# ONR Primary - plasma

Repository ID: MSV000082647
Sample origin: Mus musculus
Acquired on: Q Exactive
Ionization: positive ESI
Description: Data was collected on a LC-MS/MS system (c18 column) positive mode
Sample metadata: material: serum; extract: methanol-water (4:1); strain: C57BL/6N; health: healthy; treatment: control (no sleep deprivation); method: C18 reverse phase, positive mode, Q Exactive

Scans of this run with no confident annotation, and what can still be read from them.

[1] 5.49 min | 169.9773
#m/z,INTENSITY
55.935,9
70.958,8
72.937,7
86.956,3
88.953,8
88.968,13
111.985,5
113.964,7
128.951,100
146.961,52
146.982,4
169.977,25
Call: Likely inorganic or metal-containing ion. Estimated probability 0.80.

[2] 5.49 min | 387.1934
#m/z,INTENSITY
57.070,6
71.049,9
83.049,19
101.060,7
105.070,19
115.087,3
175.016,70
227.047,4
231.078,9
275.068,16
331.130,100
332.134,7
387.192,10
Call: Ion formula probably C21H27N2O5+.

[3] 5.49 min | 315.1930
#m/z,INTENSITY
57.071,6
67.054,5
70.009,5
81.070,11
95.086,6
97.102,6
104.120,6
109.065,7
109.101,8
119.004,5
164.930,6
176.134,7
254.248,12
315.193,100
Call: Ion formula C18H28NaO3+; adduct and structure open. This ion alone may not settle the call. Estimated probability 0.98.
Fragment ions: 57.071: C4H9+ | 67.054: C5H7+ | 81.070: C6H9+ | 95.086: C7H11+ | 97.102: C7H13+ | 109.065: C7H9O+ | 109.101: C8H13+ | 315.193: precursor

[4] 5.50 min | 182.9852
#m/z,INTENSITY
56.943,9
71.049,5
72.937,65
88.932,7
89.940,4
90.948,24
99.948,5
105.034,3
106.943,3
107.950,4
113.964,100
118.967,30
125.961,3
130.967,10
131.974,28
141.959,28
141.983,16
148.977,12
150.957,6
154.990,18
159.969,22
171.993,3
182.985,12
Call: Likely inorganic or metal-containing ion. Estimated probability 0.80.

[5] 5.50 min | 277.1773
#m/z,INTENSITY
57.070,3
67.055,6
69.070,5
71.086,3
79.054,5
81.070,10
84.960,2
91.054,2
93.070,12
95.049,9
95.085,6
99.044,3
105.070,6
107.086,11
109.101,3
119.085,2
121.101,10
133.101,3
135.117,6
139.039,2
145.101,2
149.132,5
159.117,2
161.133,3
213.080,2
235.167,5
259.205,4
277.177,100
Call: Ion formula probably C15H26NaO3+. Estimated probability 0.72.
Fragment ions: 57.070: C4H9+ | 67.055: C5H7+ | 69.070: C5H9+ | 71.086: C5H11+ | 79.054: C6H7+ | 81.070: C6H9+ | 91.054: C7H7+ | 93.070: C7H9+ | 95.049: C6H7O+ | 95.085: C7H11+ | 99.044: C5H7O2+ | 105.070: C8H9+ | 107.086: C8H11+ | 109.101: C8H13+ | 119.085: C9H11+ | 121.101: C9H13+ | 133.101: C10H13+ | 135.117: C10H15+ | 145.101: C11H13+ | 149.132: C11H17+ | 159.117: C12H15+ | 161.133: C12H17+ | 235.167: C13H24NaO2+ (loss of C2H2O) | 277.177: precursor

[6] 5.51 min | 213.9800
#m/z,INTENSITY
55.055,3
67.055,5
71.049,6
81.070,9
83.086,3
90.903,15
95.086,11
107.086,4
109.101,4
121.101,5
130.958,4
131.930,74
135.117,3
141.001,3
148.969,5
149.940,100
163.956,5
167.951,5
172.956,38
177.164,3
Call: Likely inorganic or metal-containing ion. This scan alone may not settle the call. Estimated probability 0.78.

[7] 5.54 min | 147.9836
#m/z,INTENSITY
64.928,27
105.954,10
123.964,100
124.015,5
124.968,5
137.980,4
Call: Likely inorganic or metal-containing ion. Estimated probability 0.80.

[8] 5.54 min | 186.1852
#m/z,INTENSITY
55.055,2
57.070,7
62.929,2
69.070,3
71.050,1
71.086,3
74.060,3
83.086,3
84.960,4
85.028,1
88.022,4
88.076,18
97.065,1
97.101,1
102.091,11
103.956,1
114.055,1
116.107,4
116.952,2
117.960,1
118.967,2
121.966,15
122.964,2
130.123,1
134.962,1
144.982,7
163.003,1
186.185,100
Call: [M+H]+ of C11H23NO; a weak lead is undecanamide, CCCCCCCCCCC(N)=O or something close to it. Estimated probability 0.64.
Candidates for C11H23NO [M+H]+, with the chance of each: 0.64 undecanamide, CCCCCCCCCCC(N)=O | 0.36 other
Fragment ions: 55.055: C4H7+ | 57.070: C4H9+ | 69.070: C5H9+ | 71.050: C4H7O+ | 71.086: C5H11+ | 74.060: C3H8NO+ | 83.086: C6H11+ | 88.076: C4H10NO+ (loss of C7H14) | 97.065: C6H9O+ (loss of C5H15N) | 97.101: C7H13+ (loss of C4H11NO) | 102.091: C5H12NO+ (loss of C6H12) | 116.107: C6H14NO+ (loss of C5H10) | 130.123: C7H16NO+ (loss of C4H8) | 186.185: precursor

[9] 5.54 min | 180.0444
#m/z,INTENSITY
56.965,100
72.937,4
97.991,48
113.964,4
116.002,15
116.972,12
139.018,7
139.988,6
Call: Probably not a sample metabolite as such: calcium adduct ion, CaC6H10N3O+. Estimated probability 0.94.

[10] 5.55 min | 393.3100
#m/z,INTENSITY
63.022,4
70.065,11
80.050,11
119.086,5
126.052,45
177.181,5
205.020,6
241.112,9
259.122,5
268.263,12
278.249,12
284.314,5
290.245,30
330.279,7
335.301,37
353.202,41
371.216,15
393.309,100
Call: Ion formula probably C21H42N2NaO3+. This scan alone may not settle the call.

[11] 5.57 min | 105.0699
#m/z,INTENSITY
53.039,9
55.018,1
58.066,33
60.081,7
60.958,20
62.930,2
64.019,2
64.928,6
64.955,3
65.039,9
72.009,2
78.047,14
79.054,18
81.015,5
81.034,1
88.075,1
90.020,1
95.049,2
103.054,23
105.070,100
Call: Ion formula probably C8H9+.

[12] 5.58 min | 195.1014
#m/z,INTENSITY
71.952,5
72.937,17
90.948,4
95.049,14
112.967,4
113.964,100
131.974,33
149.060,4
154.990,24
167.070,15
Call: Likely formula C11H14O3 ([M+H]+, ion C11H15O3+). Some main peaks are unassigned, so the spectrum may be mixed.

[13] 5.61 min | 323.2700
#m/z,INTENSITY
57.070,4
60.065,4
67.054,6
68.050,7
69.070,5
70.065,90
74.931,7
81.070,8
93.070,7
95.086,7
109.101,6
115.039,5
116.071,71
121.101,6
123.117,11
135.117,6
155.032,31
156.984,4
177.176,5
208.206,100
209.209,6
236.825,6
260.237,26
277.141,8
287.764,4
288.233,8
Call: By mass alone: 135.117 C10H15+, 123.117 C9H15+, 121.101 C9H13+, 116.071 C5H10NO2+, 115.039 C5H7O3+, 109.101 C8H13+, 95.086 C7H11+, 93.070 C7H9+, 81.070 C6H9+, 70.065 C4H8N+, 68.050 C4H6N+, 67.054 C5H7+. Candidate ion formulas, none certain: C19H35N2O2+, score 0.12.

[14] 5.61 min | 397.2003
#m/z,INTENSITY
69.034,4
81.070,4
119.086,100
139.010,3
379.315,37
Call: Ion formula probably C24H29O5+. Estimated probability 0.68.
Fragment ions: 69.034: C4H5O+ | 119.086: C9H11+

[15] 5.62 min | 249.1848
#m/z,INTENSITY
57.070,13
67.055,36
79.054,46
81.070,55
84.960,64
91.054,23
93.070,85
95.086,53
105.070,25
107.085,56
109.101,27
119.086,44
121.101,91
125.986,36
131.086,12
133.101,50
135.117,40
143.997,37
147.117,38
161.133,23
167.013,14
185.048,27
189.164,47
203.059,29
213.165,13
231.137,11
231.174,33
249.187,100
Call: Mass differences fit H2O to 231.174, 2 H2O to 213.165, C2H4O2 to 189.164. By mass alone: 161.133 C12H17+, 147.117 C11H15+, 135.117 C10H15+, 133.101 C10H13+, 131.086 C10H11+, 121.101 C9H13+, 119.086 C9H11+, 109.101 C8H13+, 107.085 C8H11+, 105.070 C8H9+, 95.086 C7H11+, 93.070 C7H9+, 91.054 C7H7+, 81.070 C6H9+, 79.054 C6H7+, 67.055 C5H7+, 57.070 C4H9+.

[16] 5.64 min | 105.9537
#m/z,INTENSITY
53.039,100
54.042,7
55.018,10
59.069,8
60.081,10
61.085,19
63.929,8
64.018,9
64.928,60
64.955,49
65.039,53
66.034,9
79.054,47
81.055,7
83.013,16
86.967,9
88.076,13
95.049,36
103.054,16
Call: Not annotated.

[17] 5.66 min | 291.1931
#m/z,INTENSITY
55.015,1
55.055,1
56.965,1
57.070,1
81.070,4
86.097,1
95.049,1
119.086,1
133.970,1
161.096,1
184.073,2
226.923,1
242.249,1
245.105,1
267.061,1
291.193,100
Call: By mass alone: 95.049 C6H7O+, 86.097 C5H12N+, 81.070 C6H9+, 57.070 C4H9+, 55.055 C4H7+.

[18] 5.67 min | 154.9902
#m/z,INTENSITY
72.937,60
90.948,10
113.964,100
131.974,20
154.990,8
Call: Likely inorganic or metal-containing ion. Estimated probability 0.80.

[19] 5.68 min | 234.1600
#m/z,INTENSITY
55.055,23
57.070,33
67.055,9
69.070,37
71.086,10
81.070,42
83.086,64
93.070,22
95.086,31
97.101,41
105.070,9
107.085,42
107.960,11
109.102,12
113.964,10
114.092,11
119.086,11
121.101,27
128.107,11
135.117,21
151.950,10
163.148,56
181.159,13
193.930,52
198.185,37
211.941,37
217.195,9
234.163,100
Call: Mass differences fit HCl to 198.185. By mass alone: 163.148 C12H19+, 135.117 C10H15+, 128.107 C7H14NO+, 121.101 C9H13+, 119.086 C9H11+, 114.092 C6H12NO+, 109.102 C8H13+, 107.085 C8H11+, 105.070 C8H9+, 97.101 C7H13+, 95.086 C7H11+, 93.070 C7H9+, 83.086 C6H11+, 81.070 C6H9+, 71.086 C5H11+, 69.070 C5H9+, 67.055 C5H7+, 57.070 C4H9+, 55.055 C4H7+.
